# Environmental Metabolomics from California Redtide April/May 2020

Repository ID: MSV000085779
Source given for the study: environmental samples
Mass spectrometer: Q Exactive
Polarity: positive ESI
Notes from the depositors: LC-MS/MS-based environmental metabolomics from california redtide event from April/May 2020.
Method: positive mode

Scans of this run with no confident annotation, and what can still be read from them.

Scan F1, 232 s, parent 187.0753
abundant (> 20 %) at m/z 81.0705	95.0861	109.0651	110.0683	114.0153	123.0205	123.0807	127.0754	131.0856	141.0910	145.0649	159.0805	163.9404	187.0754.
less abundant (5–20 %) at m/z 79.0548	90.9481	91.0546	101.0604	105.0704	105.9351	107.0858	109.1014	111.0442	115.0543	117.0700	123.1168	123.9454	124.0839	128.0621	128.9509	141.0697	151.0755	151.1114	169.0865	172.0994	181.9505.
The ion is C12H11O2+.

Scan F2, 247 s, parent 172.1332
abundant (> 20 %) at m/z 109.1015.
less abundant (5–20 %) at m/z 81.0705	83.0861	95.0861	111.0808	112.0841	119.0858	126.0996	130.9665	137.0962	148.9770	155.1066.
Ion C9H18NO2+, likely [M+NH4]+ of C9H14O2; structure open. Estimated probability 0.82.
Assigned peaks: 155.1066 = C9H15O2+ | 119.0858 = C9H11+ | 111.0808 = C7H11O+ | 109.1015 = C8H13+ | 95.0861 = C7H11+ | 83.0861 = C6H11+ | 81.0705 = C6H9+

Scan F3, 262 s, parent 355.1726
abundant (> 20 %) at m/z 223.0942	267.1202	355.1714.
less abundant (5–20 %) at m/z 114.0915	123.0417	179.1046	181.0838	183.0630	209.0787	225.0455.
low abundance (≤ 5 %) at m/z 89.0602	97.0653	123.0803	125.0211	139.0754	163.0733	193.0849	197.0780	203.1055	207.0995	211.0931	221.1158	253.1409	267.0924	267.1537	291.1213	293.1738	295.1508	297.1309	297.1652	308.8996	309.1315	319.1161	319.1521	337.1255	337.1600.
Small ions: 114.0915 C6H12NO+, 97.0653 C6H9O+, 89.0602 C4H9O2+. Formula: undetermined. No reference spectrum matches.

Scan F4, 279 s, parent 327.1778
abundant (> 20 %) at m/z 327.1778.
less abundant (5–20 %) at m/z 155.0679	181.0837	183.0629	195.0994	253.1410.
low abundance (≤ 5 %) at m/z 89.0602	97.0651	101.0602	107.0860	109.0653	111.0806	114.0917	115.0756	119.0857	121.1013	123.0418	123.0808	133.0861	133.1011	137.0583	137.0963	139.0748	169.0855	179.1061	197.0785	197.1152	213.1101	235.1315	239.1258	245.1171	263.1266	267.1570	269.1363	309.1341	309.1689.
Losses from the precursor: H2O to 309.1689, C2H4O2 to 267.1570. Small ions: 133.1011 C10H13+, 133.0861 C6H13O3+, 119.0857 C9H11+, 115.0756 C6H11O2+, 114.0917 C6H12NO+, 111.0806 C7H11O+, 109.0653 C7H9O+, 107.0860 C8H11+, 101.0602 C5H9O2+, 97.0651 C6H9O+, 89.0602 C4H9O2+. Often a marker: 89.0602 (polyethylene glycol unit); isomers are possible. Formula: undetermined. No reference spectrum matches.

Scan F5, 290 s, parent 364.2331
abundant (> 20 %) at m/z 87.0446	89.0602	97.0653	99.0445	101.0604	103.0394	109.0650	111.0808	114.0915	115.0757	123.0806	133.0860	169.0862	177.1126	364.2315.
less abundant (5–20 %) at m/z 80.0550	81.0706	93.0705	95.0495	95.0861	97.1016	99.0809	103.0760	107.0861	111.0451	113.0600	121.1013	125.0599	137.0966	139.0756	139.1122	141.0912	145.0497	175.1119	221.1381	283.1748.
Ranked ion formulas (unconfirmed): C17H34NO7+, score 0.87. Under C17H34NO7+: assigned ions: 221.1381 C10H21O5+, 177.1126 C8H17O4+, 175.1119 C12H15O+, 169.0862 C9H13O3+, 145.0497 C6H9O4+, 141.0912 C8H13O2+, 139.1122 C9H15O+, 139.0756 C8H11O2+, 133.0860 C6H13O3+, 125.0599 C7H9O2+, 115.0757 C6H11O2+, 113.0600 C6H9O2+, 111.0808 C7H11O+, 111.0451 C6H7O2+, 109.0650 C7H9O+, 107.0861 C8H11+, 103.0760 C5H11O2+, 103.0394 C4H7O3+, 101.0604 C5H9O2+, 99.0809 C6H11O+, 99.0445 C5H7O2+, 97.1016 C7H13+, 97.0653 C6H9O+, 95.0861 C7H11+, 95.0495 C6H7O+, 93.0705 C7H9+, 89.0602 C4H9O2+, 87.0446 C4H7O2+, 81.0706 C6H9+. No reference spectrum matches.

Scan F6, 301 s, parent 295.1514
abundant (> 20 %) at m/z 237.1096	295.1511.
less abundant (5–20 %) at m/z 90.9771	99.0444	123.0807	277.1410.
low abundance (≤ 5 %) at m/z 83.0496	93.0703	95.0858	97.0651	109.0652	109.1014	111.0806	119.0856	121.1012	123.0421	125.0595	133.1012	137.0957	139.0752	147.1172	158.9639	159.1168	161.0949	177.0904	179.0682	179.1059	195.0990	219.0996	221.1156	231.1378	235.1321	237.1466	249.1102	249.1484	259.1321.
Tentative composition C12H19N6O3+. The call may need more than this one scan. Estimated probability 0.65.
Possible structures for C12H18N6O3 [M+H]+ (probability): Puromycin aminonucleoside, CN(C)c1ncnc2c1ncn2C1OC(CO)C(N)C1O (0.44) | CN(C)c1ncnc2c1ncn2C1OC(CO)C(O)C1N (0.03) | none of these (0.53)
Assigned peaks: 295.1511 = C12H19N6O3+ (precursor) | 277.1410 = C12H17N6O2+ | 249.1102 = C10H13N6O2+ | 237.1466 = C10H17N6O+ | 237.1096 = C9H13N6O2+ | 221.1156 = C9H13N6O+ | 219.0996 = C9H11N6O+ | 195.0990 = C7H11N6O+ | 179.0682 = C6H7N6O+ | 139.0752 = C8H11O2+ | 125.0595 = C7H9O2+ | 111.0806 = C7H11O+ | 109.1014 = C8H13+ | 109.0652 = C7H9O+ | 99.0444 = C5H7O2+ | 97.0651 = C6H9O+ | 95.0858 = C7H11+ | 93.0703 = C7H9+ | 83.0496 = C5H7O+

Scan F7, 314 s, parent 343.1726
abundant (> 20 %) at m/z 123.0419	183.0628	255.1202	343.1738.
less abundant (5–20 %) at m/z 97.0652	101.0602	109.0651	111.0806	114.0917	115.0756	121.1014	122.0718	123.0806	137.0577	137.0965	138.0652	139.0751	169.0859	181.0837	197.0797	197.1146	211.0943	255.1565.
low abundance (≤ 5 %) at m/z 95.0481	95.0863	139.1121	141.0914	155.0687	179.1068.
Tentative composition C15H28NaO7+. Estimated probability 0.59.
Assigned peaks: 343.1738 = C15H28NaO7+ (precursor) | 255.1565 = C12H24NaO4+ | 255.1202 = C11H20NaO5+ | 211.0943 = C9H16NaO4+ | 197.1146 = C9H18NaO3+ | 197.0797 = C8H14NaO4+ | 183.0628 = C7H12NaO4+ | 181.0837 = C8H14NaO3+ | 179.1068 = C11H15O2+ | 169.0859 = C9H13O3+ | 155.0687 = C6H12NaO3+ | 141.0914 = C8H13O2+ | 139.1121 = C9H15O+ | 139.0751 = C8H11O2+ | 137.0577 = C6H10NaO2+ | 123.0419 = C5H8NaO2+ | 115.0756 = C6H11O2+ | 111.0806 = C7H11O+ | 109.0651 = C7H9O+ | 101.0602 = C5H9O2+ | 97.0652 = C6H9O+ | 95.0863 = C7H11+

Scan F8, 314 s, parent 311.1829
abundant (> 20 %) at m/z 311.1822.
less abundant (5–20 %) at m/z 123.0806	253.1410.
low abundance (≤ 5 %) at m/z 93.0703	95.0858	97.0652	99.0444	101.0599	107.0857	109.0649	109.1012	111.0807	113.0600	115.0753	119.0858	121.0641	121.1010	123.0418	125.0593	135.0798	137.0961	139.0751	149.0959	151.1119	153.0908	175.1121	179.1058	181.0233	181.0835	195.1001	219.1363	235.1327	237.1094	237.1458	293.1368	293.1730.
Losses from the precursor: H2O to 293.1730. Small ions: 119.0858 C9H11+, 115.0753 C6H11O2+, 113.0600 C6H9O2+, 111.0807 C7H11O+, 109.1012 C8H13+, 109.0649 C7H9O+, 107.0857 C8H11+, 101.0599 C5H9O2+, 99.0444 C5H7O2+, 97.0652 C6H9O+, 95.0858 C7H11+, 93.0703 C7H9+. Ranked ion formulas (unconfirmed): C15H28NaO5+, score 0.09. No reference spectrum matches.

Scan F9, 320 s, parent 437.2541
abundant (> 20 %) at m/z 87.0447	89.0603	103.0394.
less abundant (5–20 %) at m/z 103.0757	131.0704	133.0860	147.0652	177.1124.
Small ions: 133.0860 C6H13O3+, 131.0704 C6H11O3+, 103.0757 C5H11O2+, 103.0394 C4H7O3+, 89.0603 C4H9O2+, 87.0447 C4H7O2+. Often a marker: 133.0860 (polyethylene glycol unit), 89.0603 (polyethylene glycol unit); isomers are possible. Ranked ion formulas (unconfirmed): C24H37O7+, score 0.37. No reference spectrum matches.

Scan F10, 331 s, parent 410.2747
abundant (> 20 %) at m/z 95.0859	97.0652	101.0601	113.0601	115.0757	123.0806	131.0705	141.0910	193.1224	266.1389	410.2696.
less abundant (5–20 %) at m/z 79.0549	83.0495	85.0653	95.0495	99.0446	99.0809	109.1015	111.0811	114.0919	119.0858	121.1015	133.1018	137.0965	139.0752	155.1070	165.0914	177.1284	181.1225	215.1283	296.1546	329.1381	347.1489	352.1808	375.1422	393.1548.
Ion C19H40NO8+, likely [M+NH4]+ of C19H36O8; structure open. Estimated probability 0.86.
Assigned peaks: 215.1283 = C11H19O4+ | 193.1224 = C12H17O2+ | 181.1225 = C11H17O2+ | 177.1284 = C12H17O+ | 165.0914 = C10H13O2+ | 155.1070 = C9H15O2+ | 141.0910 = C8H13O2+ | 139.0752 = C8H11O2+ | 133.1018 = C10H13+ | 131.0705 = C6H11O3+ | 119.0858 = C9H11+ | 115.0757 = C6H11O2+ | 113.0601 = C6H9O2+ | 111.0811 = C7H11O+ | 109.1015 = C8H13+ | 101.0601 = C5H9O2+ | 99.0809 = C6H11O+ | 99.0446 = C5H7O2+ | 97.0652 = C6H9O+ | 95.0859 = C7H11+ | 95.0495 = C6H7O+ | 85.0653 = C5H9O+ | 83.0495 = C5H7O+ | 79.0549 = C6H7+

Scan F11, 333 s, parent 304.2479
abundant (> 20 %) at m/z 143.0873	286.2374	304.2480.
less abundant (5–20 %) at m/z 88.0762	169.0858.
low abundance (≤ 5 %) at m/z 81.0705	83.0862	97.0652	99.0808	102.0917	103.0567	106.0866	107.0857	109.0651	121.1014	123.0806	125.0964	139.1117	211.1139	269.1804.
Tentative composition C16H34NO4+.

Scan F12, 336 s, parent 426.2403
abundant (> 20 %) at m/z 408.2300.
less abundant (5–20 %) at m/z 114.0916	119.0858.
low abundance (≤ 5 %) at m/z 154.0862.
Tentative composition C23H37ClNO4+. Estimated probability 0.57.
Possible structures for C23H36ClNO4 [M+H]+ (probability): CC(=CCC1CCCC2(CCCC2C(C)C=CC(O)C=C(Cl)CCO)N1)C(=O)O (0.13) | none of these (0.87)
Assigned peaks: 408.2300 = C23H35ClNO3+ | 154.0862 = C8H12NO2+ | 119.0858 = C9H11+ | 114.0916 = C6H12NO+

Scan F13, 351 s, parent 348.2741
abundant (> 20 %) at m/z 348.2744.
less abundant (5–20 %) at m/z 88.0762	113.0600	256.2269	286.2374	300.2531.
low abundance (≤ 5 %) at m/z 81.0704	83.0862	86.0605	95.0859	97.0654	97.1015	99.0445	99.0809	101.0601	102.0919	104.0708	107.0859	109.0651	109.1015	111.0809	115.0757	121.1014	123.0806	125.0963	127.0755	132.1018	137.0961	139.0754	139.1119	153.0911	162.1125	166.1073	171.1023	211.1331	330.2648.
Tentative composition C18H38NO5+. Estimated probability 0.79.
Assigned peaks: 348.2744 = C18H38NO5+ (precursor) | 330.2648 = C18H36NO4+ | 256.2269 = C15H30NO2+ | 171.1023 = C9H15O3+ | 166.1073 = C6H16NO4+ | 162.1125 = C7H16NO3+ | 153.0911 = C9H13O2+ | 139.1119 = C9H15O+ | 139.0754 = C8H11O2+ | 132.1018 = C6H14NO2+ | 127.0755 = C7H11O2+ | 125.0963 = C8H13O+ | 115.0757 = C6H11O2+ | 113.0600 = C6H9O2+ | 111.0809 = C7H11O+ | 109.1015 = C8H13+ | 109.0651 = C7H9O+ | 107.0859 = C8H11+ | 104.0708 = C4H10NO2+ | 102.0919 = C5H12NO+ | 101.0601 = C5H9O2+ | 99.0809 = C6H11O+ | 99.0445 = C5H7O2+ | 97.1015 = C7H13+ | 97.0654 = C6H9O+ | 95.0859 = C7H11+ | 88.0762 = C4H10NO+ | 86.0605 = C4H8NO+ | 83.0862 = C6H11+ | 81.0704 = C6H9+

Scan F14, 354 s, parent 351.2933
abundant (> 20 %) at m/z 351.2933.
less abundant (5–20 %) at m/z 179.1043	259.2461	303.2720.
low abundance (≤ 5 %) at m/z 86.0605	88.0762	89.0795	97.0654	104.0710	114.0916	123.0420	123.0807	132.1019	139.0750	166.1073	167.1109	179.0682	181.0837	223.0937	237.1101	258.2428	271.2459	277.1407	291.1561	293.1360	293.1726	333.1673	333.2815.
Small ions: 114.0916 C6H12NO+, 104.0710 C4H10NO2+, 88.0762 C4H10NO+, 86.0605 C4H8NO+. Formula: undetermined. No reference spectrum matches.

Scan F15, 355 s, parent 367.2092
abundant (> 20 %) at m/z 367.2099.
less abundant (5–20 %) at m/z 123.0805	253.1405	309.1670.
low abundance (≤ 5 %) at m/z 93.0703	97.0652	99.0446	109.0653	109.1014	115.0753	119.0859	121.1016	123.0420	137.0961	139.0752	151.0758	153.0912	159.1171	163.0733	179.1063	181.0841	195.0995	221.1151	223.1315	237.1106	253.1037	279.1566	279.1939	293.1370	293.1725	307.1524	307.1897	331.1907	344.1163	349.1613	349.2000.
Tentative composition C18H32NaO6+. Estimated probability 0.65.
Assigned peaks: 367.2099 = C18H32NaO6+ (precursor) | 349.2000 = C18H30NaO5+ | 307.1897 = C16H28NaO4+ | 307.1524 = C15H24NaO5+ | 293.1725 = C15H26NaO4+ | 293.1370 = C14H22NaO5+ | 279.1939 = C15H28NaO3+ | 279.1566 = C14H24NaO4+ | 237.1106 = C11H18NaO4+ | 223.1315 = C11H20NaO3+ | 221.1151 = C11H18NaO3+ | 195.0995 = C9H16NaO3+ | 181.0841 = C8H14NaO3+ | 179.1063 = C11H15O2+ | 163.0733 = C8H12NaO2+ | 159.1171 = C12H15+ | 153.0912 = C9H13O2+ | 151.0758 = C9H11O2+ | 139.0752 = C8H11O2+ | 123.0420 = C5H8NaO2+ | 119.0859 = C9H11+ | 115.0753 = C6H11O2+ | 109.1014 = C8H13+ | 109.0653 = C7H9O+ | 99.0446 = C5H7O2+ | 97.0652 = C6H9O+ | 93.0703 = C7H9+

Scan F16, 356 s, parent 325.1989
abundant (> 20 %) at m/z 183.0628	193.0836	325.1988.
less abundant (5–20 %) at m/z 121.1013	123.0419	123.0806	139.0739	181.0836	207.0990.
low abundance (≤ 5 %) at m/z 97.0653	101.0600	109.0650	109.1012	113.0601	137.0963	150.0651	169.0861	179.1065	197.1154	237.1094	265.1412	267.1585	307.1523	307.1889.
Ion C16H30NaO5+, likely [M+Na]+ of C16H30O5; structure open. This ion alone may not settle the call. Estimated probability 0.80.
Assigned peaks: 325.1988 = C16H30NaO5+ (precursor) | 307.1889 = C16H28NaO4+ | 265.1412 = C13H22NaO4+ | 207.0990 = C10H16NaO3+ | 197.1154 = C9H18NaO3+ | 193.0836 = C9H14NaO3+ | 183.0628 = C7H12NaO4+ | 181.0836 = C8H14NaO3+ | 169.0861 = C9H13O3+ | 139.0739 = C6H12NaO2+ | 123.0419 = C5H8NaO2+ | 113.0601 = C6H9O2+ | 109.1012 = C8H13+ | 109.0650 = C7H9O+ | 101.0600 = C5H9O2+ | 97.0653 = C6H9O+
